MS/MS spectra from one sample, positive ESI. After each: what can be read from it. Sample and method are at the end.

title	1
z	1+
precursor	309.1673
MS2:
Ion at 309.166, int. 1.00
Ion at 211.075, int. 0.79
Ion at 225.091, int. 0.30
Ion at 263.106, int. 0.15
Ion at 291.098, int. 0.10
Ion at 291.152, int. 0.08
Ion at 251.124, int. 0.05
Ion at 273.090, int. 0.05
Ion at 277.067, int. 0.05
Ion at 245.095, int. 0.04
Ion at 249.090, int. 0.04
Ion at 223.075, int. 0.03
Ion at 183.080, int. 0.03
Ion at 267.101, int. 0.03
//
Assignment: Best ion formula, uncertain: C15H26NaO5+. A better scan would help confirm this. Some main peaks are unassigned, so the spectrum may be mixed. Eluted at 2.8 min.

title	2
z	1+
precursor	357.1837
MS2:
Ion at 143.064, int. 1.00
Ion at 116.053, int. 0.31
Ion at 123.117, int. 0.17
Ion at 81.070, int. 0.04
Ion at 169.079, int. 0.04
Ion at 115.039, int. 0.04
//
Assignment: Best ion formula, uncertain: C17H29N2O4S+. Another ion of the same compound would help confirm this. Confidence 0.71. Eluted at 2.8 min.
Peaks: 81.070 = C6H9+ | 116.053 = C5H10NS+ | 123.117 = C9H15+ | 143.064 = C6H11N2S+

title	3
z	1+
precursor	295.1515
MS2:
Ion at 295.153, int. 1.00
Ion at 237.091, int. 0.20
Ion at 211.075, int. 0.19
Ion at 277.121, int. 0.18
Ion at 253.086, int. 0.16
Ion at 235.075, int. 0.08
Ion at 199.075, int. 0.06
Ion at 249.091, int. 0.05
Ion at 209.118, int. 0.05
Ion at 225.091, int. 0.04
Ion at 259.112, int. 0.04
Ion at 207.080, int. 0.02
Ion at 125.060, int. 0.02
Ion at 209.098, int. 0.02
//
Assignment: Fragments with one fitting formula: 125.060 C7H9O2+. No formula scored well. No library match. Eluted at 2.9 min.

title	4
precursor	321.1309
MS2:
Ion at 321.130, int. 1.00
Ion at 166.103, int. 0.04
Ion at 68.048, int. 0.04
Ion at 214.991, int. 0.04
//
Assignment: Best ion formula, uncertain: C15H22NaO6+. A better scan would help confirm this. Eluted at 2.9 min.

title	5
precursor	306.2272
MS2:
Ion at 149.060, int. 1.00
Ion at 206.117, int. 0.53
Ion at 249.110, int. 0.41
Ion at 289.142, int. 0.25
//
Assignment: Best ion formula, uncertain: C15H32NO5+. Another ion of the same compound would help confirm this. Eluted at 3.0 min.

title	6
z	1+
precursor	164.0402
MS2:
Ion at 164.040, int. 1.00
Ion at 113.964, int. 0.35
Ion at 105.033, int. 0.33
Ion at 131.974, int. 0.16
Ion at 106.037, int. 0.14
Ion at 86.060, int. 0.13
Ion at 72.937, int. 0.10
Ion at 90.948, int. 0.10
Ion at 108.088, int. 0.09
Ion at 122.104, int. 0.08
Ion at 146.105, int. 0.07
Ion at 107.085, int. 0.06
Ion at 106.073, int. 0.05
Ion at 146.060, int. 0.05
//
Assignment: No formula scored well. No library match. Eluted at 3.0 min.

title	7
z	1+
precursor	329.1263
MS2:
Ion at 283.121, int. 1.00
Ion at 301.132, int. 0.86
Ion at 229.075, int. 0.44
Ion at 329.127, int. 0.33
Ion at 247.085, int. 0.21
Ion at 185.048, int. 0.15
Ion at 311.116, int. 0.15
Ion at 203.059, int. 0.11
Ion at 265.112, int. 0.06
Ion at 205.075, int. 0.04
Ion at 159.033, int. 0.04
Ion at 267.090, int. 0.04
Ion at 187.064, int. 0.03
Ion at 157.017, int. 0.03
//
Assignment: Likely metal adduct ion. Confidence 0.79. Eluted at 3.1 min.

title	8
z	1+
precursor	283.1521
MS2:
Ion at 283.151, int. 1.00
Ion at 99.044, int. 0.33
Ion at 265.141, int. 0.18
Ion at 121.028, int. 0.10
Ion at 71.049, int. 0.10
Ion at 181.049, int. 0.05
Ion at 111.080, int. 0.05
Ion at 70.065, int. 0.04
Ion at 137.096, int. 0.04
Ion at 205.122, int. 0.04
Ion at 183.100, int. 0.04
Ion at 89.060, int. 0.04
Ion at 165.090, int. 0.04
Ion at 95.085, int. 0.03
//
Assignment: Neutral losses: H2O to 265.141. Fragments with one fitting formula: 137.096 C9H13O+, 111.080 C7H11O+, 99.044 C5H7O2+, 95.085 C7H11+, 89.060 C4H9O2+, 71.049 C4H7O+, 70.065 C4H8N+. No formula scored well. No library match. Eluted at 3.1 min.

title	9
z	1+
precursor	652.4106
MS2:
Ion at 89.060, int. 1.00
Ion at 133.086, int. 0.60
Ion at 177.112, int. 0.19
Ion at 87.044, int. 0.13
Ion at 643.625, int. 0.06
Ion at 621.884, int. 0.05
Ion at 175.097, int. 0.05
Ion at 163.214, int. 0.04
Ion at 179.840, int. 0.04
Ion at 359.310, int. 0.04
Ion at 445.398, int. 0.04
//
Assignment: [M+NH4]+ of C28H58O15, probably HO-PEG14-OH, OCCOCCOCCOCCOCCOCCOCCOCCOCCOCCOCCOCCOCCOCCO. Likely class: Organooxygen compounds. Confidence 0.84. Eluted at 3.2 min.
Candidates for C28H58O15 [M+NH4]+, with the chance of each: HO-PEG14-OH, OCCOCCOCCOCCOCCOCCOCCOCCOCCOCCOCCOCCOCCOCCO: 0.84 | something else: 0.16
Peaks: 87.044 = C4H7O2+ | 89.060 = C4H9O2+ | 133.086 = C6H13O3+ | 175.097 = C8H15O4+ | 177.112 = C8H17O4+

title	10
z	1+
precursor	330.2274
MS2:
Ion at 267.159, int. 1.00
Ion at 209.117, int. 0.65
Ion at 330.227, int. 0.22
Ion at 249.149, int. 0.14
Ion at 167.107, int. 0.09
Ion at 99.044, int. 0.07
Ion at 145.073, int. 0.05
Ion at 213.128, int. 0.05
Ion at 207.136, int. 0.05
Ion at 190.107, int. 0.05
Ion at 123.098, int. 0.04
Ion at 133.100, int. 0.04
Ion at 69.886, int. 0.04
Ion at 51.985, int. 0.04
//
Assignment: [M+NH4]+ of C17H28O5, probably Arteether, CCOC1OC2OC3(C)CCC4C(C)CCC(C1C)C24OO3. Likely class: Prenol lipids. Confidence 0.86. Eluted at 3.2 min.
Candidates for C17H28O5 [M+NH4]+, with the chance of each: Arteether, CCOC1OC2OC3(C)CCC4C(C)CCC(C1C)C24OO3: 0.86 | something else: 0.14
Peaks: 99.044 = C5H7O2+ | 133.100 = C10H13+ (loss of C7H19NO5) | 167.107 = C10H15O2+ (loss of C7H17NO3) | 190.107 = C8H16NO4+ (loss of C9H16O) | 213.128 = C15H17O+ (loss of C2H15NO4) | 249.149 = C15H21O3+ (loss of C2H11NO2) | 267.159 = C15H23O4+ (loss of C2H9NO) | 330.227 = C17H32NO5+ (precursor)

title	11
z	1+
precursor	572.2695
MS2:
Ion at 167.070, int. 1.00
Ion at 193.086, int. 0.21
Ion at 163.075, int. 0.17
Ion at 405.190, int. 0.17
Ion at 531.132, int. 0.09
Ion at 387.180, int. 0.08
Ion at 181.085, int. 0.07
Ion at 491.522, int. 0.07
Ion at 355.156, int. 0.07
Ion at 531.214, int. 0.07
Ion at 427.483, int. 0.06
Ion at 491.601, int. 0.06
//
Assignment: Tentatively Ssioriside, COc1cc(CC(CO)C(COC2OCC(O)C(O)C2O)Cc2cc(OC)c(O)c(OC)c2)cc(OC)c1O or a related isomer (C27H38O12, [M+NH4]+). Likely class: Lignan glycosides. Confidence 0.52. Eluted at 3.2 min.
Candidates for C27H38O12 [M+NH4]+, with the chance of each: Ssioriside, COc1cc(CC(CO)C(COC2OCC(O)C(O)C2O)Cc2cc(OC)c(O)c(OC)c2)cc(OC)c1O: 0.30 | something else: 0.70
Peaks: 163.075 = C10H11O2+ | 167.070 = C9H11O3+ | 181.085 = C10H13O3+ | 193.086 = C11H13O3+ | 405.190 = C22H29O7+ (loss of C5H13NO5)

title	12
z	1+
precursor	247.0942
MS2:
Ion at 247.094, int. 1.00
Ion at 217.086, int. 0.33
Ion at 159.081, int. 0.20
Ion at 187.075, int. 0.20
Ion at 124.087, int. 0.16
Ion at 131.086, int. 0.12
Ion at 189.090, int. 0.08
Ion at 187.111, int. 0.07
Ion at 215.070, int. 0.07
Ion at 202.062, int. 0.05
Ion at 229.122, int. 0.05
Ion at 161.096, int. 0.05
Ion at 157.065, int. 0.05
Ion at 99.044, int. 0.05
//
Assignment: The ion is C12H16NaO4+. Another ion of the same compound would help confirm this. Eluted at 3.2 min.

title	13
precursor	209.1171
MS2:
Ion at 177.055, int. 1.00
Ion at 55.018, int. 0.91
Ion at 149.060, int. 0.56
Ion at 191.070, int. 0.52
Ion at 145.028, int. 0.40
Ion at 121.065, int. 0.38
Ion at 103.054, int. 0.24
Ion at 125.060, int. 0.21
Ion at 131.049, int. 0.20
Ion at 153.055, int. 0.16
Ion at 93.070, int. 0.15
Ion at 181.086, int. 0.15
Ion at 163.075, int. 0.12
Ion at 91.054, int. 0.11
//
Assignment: The ion is C12H17O3+. Confidence 0.99. Eluted at 3.2 min.
Peaks: 55.018 = C3H3O+ (loss of C9H14O2) | 91.054 = C7H7+ (loss of C5H10O3) | 93.070 = C7H9+ (loss of C5H8O3) | 103.054 = C8H7+ (loss of C4H10O3) | 121.065 = C8H9O+ (loss of C4H8O2) | 125.060 = C7H9O2+ (loss of C5H8O) | 131.049 = C9H7O+ (loss of C3H10O2) | 149.060 = C9H9O2+ (loss of C3H8O) | 153.055 = C8H9O3+ (loss of C4H8) | 163.075 = C10H11O2+ (loss of C2H6O) | 181.086 = C10H13O3+ (loss of C2H4)

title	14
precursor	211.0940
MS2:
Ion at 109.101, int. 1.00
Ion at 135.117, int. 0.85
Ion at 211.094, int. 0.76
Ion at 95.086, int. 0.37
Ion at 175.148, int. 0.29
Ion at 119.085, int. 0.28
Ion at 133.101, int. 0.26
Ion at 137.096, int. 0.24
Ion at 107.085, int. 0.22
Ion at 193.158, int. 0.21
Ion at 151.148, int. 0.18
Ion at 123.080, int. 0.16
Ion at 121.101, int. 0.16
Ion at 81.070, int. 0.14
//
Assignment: Ion C9H16NaO4+, likely [M+Na]+ of C9H16O4; structure open. Confidence 0.84. Eluted at 3.3 min.
Candidates for C9H16O4 [M+Na]+, with the chance of each: Azelaic acid, O=C(O)CCCCCCCC(=O)O: 0.11 | 4,6-dihydroxy-3,5,7-trimethyloxepan-2-one, CC1OC(=O)C(C)C(O)C(C)C1O: 0.04 | something else: 0.85
Peaks: 81.070 = C6H9+ (loss of C3H7NaO4) | 95.086 = C7H11+ (loss of C2H5NaO4) | 107.085 = C8H11+ (loss of CH5NaO4) | 109.101 = C8H13+ (loss of CH3NaO4) | 119.085 = C9H11+ (loss of H5NaO4) | 123.080 = C8H11O+ (loss of CH5NaO3) | 137.096 = C9H13O+ (loss of H3NaO3) | 211.094 = C9H16NaO4+ (precursor)

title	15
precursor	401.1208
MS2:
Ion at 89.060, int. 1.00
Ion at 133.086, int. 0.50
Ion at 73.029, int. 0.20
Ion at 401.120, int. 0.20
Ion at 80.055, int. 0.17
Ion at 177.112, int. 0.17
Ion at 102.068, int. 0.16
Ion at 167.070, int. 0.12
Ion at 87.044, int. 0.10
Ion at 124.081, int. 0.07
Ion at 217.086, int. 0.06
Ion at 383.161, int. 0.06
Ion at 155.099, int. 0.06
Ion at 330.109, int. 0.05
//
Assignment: Best ion formula, uncertain: C19H22NaO8+. Confidence 0.61. Eluted at 3.3 min.
Peaks: 73.029 = C3H5O2+ | 87.044 = C4H7O2+ | 89.060 = C4H9O2+ | 133.086 = C6H13O3+ | 167.070 = C9H11O3+ | 177.112 = C8H17O4+ | 217.086 = C13H13O3+ (loss of C6H9NaO5) | 401.120 = C19H22NaO8+ (precursor)

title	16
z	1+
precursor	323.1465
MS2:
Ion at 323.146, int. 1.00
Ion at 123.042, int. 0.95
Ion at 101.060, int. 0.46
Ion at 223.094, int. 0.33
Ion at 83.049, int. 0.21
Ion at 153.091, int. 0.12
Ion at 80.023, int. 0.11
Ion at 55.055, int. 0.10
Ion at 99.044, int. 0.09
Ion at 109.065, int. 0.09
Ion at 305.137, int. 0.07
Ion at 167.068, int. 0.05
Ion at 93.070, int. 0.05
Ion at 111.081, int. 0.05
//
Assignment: Ion C15H24NaO6+, likely [M+Na]+ of C15H24O6; structure open. Confidence 0.89. Eluted at 3.3 min.
Peaks: 55.055 = C4H7+ | 83.049 = C5H7O+ | 93.070 = C7H9+ | 99.044 = C5H7O2+ | 101.060 = C5H9O2+ | 109.065 = C7H9O+ | 111.081 = C7H11O+ | 123.042 = C5H8NaO2+ | 153.091 = C9H13O2+ (loss of C6H11NaO4) | 167.068 = C7H12NaO3+ (loss of C8H12O3) | 223.094 = C10H16NaO4+ (loss of C5H8O2) | 323.146 = C15H24NaO6+ (precursor)

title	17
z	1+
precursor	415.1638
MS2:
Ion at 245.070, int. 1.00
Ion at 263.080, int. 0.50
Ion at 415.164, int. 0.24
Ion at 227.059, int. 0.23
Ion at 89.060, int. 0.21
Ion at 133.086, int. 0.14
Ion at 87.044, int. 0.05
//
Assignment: Fragments with one fitting formula: 133.086 C6H13O3+, 89.060 C4H9O2+, 87.044 C4H7O2+. Commonly read as 89.060 (polyethylene glycol unit), though other structures fit. Formula candidates: C16H33O8P2+ 0.36; C21H29NaO5P+ 0.13. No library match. Eluted at 3.3 min.

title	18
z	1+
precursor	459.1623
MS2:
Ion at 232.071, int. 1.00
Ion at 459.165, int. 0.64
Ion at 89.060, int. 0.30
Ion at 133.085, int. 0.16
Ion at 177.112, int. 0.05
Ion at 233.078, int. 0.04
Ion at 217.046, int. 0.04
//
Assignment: Tentatively COc1cc(C(O)C(CO)Oc2c(OC)cc(C=CCO)cc2OC)cc(OC)c1O (C22H28O9, [M+Na]+). Confidence 0.53. Eluted at 3.3 min.
Candidates for C22H28O9 [M+Na]+, with the chance of each: COc1cc(C(O)C(CO)Oc2c(OC)cc(C=CCO)cc2OC)cc(OC)c1O: 0.53 | something else: 0.47
Peaks: 89.060 = C4H9O2+ | 133.085 = C6H13O3+ | 177.112 = C8H17O4+ | 232.071 = C11H13NaO4+• | 233.078 = C11H14NaO4+ | 459.165 = C22H28NaO9+ (precursor)

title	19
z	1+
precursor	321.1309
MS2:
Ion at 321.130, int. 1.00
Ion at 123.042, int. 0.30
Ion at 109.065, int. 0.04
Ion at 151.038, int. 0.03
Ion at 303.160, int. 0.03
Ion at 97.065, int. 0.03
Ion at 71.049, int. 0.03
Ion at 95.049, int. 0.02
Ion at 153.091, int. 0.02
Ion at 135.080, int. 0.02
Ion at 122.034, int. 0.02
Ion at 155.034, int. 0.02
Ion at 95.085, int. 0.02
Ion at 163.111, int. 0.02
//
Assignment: Best ion formula, uncertain: C15H22NaO6+. Confidence 0.80. Eluted at 3.4 min.
Candidates for C15H22O6 [M+Na]+, with the chance of each: Phomopsolidone B, CC=C(C)C(=O)OC(C=CC(O)C(C)O)C1CCC(=O)O1: 0.34 | something else: 0.66
Peaks: 71.049 = C4H7O+ | 95.049 = C6H7O+ | 95.085 = C7H11+ | 97.065 = C6H9O+ | 109.065 = C7H9O+ | 123.042 = C5H8NaO2+ (loss of C10H14O4) | 135.080 = C9H11O+ (loss of C6H11NaO5) | 151.038 = C8H7O3+ (loss of C7H15NaO3) | 153.091 = C9H13O2+ (loss of C6H9NaO4) | 155.034 = C7H7O4+ (loss of C8H15NaO2) | 163.111 = C11H15O+ (loss of C4H7NaO5) | 321.130 = C15H22NaO6+ (precursor)

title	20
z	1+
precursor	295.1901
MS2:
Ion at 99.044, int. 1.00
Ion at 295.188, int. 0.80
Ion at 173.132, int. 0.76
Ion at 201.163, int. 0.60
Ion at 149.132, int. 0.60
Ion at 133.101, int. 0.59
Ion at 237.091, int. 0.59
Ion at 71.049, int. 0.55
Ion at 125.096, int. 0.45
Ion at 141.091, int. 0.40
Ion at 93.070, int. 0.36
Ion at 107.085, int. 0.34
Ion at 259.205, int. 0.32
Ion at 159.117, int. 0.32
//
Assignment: Neutral losses: C6H10O4 to 149.132. Formula candidates: C17H27O4+ 0.59. Assuming C17H27O4+: assigned ions: 201.163 C15H21+, 173.132 C13H17+, 159.117 C12H15+, 149.132 C11H17+, 141.091 C8H13O2+, 133.101 C10H13+, 125.096 C8H13O+, 107.085 C8H11+, 99.044 C5H7O2+, 93.070 C7H9+, 71.049 C4H7O+. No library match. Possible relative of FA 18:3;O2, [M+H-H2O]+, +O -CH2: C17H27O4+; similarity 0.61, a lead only. Eluted at 3.4 min.

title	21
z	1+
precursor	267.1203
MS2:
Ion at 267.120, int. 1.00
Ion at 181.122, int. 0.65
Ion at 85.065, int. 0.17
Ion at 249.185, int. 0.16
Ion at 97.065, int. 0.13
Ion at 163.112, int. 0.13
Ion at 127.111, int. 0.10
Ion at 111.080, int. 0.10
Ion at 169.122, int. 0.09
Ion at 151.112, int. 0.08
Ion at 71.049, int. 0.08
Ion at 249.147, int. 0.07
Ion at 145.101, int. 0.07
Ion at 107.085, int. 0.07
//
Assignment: Best ion formula, uncertain: C12H20NaO5+. A better scan would help confirm this. Confidence 0.78. Eluted at 3.4 min.
Peaks: 71.049 = C4H7O+ (loss of C8H13NaO4) | 85.065 = C5H9O+ (loss of C7H11NaO4) | 97.065 = C6H9O+ (loss of C6H11NaO4) | 107.085 = C8H11+ (loss of C4H9NaO5) | 111.080 = C7H11O+ (loss of C5H9NaO4) | 127.111 = C8H15O+ (loss of C4H5NaO4) | 145.101 = C11H13+ (loss of CH7NaO5) | 151.112 = C10H15O+ (loss of C2H5NaO4) | 163.112 = C11H15O+ (loss of CH5NaO4) | 169.122 = C10H17O2+ (loss of C2H3NaO3) | 181.122 = C11H17O2+ (loss of CH3NaO3) | 267.120 = C12H20NaO5+ (precursor)

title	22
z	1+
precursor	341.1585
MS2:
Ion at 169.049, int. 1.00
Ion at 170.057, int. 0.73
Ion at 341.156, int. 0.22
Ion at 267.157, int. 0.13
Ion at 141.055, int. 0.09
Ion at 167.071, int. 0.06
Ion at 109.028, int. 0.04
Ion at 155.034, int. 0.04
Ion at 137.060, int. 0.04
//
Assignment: Fragments with one fitting formula: 169.049 C8H9O4+, 167.071 C9H11O3+, 141.055 C7H9O3+. Formula candidates: C17H25O7+ 0.23. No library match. Eluted at 3.4 min.

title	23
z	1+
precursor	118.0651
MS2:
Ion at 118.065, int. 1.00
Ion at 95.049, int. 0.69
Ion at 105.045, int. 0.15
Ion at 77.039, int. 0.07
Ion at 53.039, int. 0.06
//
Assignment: Best ion formula, uncertain: C8H8N+. Eluted at 3.4 min.

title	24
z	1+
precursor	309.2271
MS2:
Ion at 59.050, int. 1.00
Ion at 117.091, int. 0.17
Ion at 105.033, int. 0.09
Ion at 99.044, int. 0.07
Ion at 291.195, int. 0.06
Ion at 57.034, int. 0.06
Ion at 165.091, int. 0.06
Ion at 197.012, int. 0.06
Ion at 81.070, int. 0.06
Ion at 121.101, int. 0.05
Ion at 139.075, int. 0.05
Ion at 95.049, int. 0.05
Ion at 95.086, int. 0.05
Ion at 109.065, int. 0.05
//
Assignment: Ion C15H33O6+, likely [M+H]+ of C15H32O6; structure open. Confidence 0.77. Eluted at 3.4 min.
Peaks: 57.034 = C3H5O+ | 59.050 = C3H7O+ | 81.070 = C6H9+ | 95.049 = C6H7O+ | 95.086 = C7H11+ | 99.044 = C5H7O2+ | 105.033 = C7H5O+ | 109.065 = C7H9O+ | 117.091 = C6H13O2+ (loss of C9H20O4) | 121.101 = C9H13+ (loss of C6H20O6) | 139.075 = C8H11O2+ (loss of C7H22O4) | 165.091 = C10H13O2+ (loss of C5H20O4)

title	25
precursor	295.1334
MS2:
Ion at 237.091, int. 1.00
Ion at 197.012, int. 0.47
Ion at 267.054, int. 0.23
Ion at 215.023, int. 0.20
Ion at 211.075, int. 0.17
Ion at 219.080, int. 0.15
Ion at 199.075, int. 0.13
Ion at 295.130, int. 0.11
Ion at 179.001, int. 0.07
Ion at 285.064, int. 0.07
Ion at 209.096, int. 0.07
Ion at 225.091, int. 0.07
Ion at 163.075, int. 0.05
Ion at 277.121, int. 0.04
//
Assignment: Ion C19H19O3+, likely [M+H]+ of C19H18O3; structure open. Confidence 0.72. Eluted at 3.4 min.
Candidates for C19H18O3 [M+H]+, with the chance of each: O=C1C=CCCc2ccc(O)c(c2)-c2cc(ccc2O)CC1: 0.14 | O=C1C=CCCCc2ccc(O)c(c2)-c2cc(ccc2O)C1: 0.08 | O=C1C=CCc2ccc(O)c(c2)-c2cc(ccc2O)CCC1: 0.03 | something else: 0.75
Peaks: 163.075 = C10H11O2+ (loss of C9H8O) | 199.075 = C13H11O2+ (loss of C6H8O) | 209.096 = C15H13O+ (loss of C4H6O2) | 211.075 = C14H11O2+ (loss of C5H8O) | 219.080 = C16H11O+ (loss of C3H8O2) | 225.091 = C15H13O2+ (loss of C4H6O) | 237.091 = C16H13O2+ (loss of C3H6O) | 295.130 = C19H19O3+ (precursor)

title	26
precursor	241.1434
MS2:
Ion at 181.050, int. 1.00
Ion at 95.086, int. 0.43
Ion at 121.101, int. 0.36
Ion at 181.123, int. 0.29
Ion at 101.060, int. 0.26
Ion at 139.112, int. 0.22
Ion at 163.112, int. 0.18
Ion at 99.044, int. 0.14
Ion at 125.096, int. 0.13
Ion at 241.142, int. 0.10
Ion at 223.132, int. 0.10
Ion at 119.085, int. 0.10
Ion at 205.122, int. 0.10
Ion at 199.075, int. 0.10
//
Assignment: Best ion formula, uncertain: C13H21O4+. Confidence 0.78. Eluted at 3.4 min.
Peaks: 95.086 = C7H11+ (loss of C6H10O4) | 99.044 = C5H7O2+ (loss of C8H14O2) | 101.060 = C5H9O2+ (loss of C8H12O2) | 119.085 = C9H11+ (loss of C4H10O4) | 121.101 = C9H13+ (loss of C4H8O4) | 125.096 = C8H13O+ (loss of C5H8O3) | 139.112 = C9H15O+ (loss of C4H6O3) | 163.112 = C11H15O+ (loss of C2H6O3) | 181.123 = C11H17O2+ (loss of C2H4O2) | 205.122 = C13H17O2+ (loss of 2 H2O) | 223.132 = C13H19O3+ (loss of H2O) | 241.142 = C13H21O4+ (precursor)

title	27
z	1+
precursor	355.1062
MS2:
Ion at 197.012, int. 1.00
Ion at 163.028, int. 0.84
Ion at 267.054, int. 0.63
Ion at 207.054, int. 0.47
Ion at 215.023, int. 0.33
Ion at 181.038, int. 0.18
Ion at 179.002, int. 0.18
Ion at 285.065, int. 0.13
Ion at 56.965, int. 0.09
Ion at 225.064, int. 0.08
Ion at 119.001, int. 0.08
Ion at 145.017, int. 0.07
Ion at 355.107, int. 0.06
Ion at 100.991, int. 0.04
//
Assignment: Likely metal adduct ion. Confidence 0.88. Eluted at 3.5 min.

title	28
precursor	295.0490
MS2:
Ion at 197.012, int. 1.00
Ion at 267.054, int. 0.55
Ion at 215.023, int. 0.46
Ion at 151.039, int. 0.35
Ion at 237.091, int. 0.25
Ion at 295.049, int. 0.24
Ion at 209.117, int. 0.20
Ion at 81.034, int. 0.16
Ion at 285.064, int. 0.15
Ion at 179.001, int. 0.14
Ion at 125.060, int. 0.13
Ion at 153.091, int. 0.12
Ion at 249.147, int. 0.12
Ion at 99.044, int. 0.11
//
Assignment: Neutral losses: CO to 267.054. Fragments with one fitting formula: 125.060 C7H9O2+, 99.044 C5H7O2+, 81.034 C5H5O+. No formula scored well. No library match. Eluted at 3.5 min.

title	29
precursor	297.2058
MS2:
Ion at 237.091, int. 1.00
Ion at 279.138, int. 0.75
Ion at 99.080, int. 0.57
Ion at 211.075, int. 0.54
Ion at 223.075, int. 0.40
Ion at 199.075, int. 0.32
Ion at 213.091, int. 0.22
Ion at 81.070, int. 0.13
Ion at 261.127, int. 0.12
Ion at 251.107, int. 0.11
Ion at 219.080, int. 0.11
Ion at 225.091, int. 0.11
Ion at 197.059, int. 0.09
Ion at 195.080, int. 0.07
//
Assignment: Best ion formula, uncertain: C17H29O4+. A better scan would help confirm this. Some main peaks are unassigned, so the spectrum may be mixed. Eluted at 3.5 min.

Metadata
Instrument: Q Exactive
Study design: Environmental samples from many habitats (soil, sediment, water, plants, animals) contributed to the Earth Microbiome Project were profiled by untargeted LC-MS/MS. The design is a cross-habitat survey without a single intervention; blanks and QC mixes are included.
Run type: blank
Method: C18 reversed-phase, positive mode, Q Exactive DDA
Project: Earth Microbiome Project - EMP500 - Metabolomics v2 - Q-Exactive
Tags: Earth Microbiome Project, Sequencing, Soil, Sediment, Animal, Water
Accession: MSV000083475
